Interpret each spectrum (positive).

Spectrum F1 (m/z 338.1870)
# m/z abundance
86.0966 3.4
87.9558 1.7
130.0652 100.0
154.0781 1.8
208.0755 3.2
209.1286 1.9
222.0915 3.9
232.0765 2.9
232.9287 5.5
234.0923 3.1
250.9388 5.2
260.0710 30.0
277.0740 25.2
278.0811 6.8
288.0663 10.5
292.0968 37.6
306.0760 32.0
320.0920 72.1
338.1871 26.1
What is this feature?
Best ion formula, uncertain: C20H24N3O2+. Much of the strong signal is not assigned to this ion. Observed at 207 s.

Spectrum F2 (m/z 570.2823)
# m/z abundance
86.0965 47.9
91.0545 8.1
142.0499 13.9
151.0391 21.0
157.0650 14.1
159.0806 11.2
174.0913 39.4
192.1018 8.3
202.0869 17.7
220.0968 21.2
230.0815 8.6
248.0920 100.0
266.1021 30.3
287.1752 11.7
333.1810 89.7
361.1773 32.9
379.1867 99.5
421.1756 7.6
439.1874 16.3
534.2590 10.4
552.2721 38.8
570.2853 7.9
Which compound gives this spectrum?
C30H40N3O8+; most likely C30H39N3O8 as [M+H]+. No structure assigned. (p = 0.86). Observed at 205 s.
Assigned peaks: m/z 86.0965 C5H12N+ | m/z 91.0545 C7H7+ | m/z 142.0499 C6H8NO3+ | m/z 151.0391 C8H7O3+ | m/z 157.0650 C11H9O+ | m/z 159.0806 C11H11O+ | m/z 174.0913 C11H12NO+ | m/z 192.1018 C11H14NO2+ | m/z 202.0869 C12H12NO2+ | m/z 220.0968 C12H14NO3+ | m/z 230.0815 C13H12NO3+ | m/z 248.0920 C13H14NO4+ | m/z 266.1021 C13H16NO5+ | m/z 287.1752 C17H23N2O2+ | m/z 333.1810 C18H25N2O4+ | m/z 361.1773 C19H25N2O5+ | m/z 379.1867 C19H27N2O6+ | m/z 421.1756 C24H25N2O5+ | m/z 439.1874 C24H27N2O6+ | m/z 534.2590 C30H36N3O6+ loss of 2 H2O | m/z 552.2721 C30H38N3O7+ loss of H2O | m/z 570.2853 C30H40N3O8+ precursor

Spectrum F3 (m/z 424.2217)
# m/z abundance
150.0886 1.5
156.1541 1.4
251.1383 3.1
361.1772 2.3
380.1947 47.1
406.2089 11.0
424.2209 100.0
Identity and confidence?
Best ion formula, uncertain: C22H31N3NaO4+. (p = 0.86). Observed at 204 s.
Assigned peaks: m/z 251.1383 C13H19N2O3+ | m/z 380.1947 C20H27N3NaO3+ loss of C2H4O | m/z 406.2089 C22H29N3NaO3+ loss of H2O | m/z 424.2209 C22H31N3NaO4+ precursor

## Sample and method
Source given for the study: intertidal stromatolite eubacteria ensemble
MS platform: Q Exactive
Preparation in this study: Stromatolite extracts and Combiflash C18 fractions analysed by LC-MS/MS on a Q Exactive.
Setting: intertidal pool
Flag: 10
Material: stromatolite
Study: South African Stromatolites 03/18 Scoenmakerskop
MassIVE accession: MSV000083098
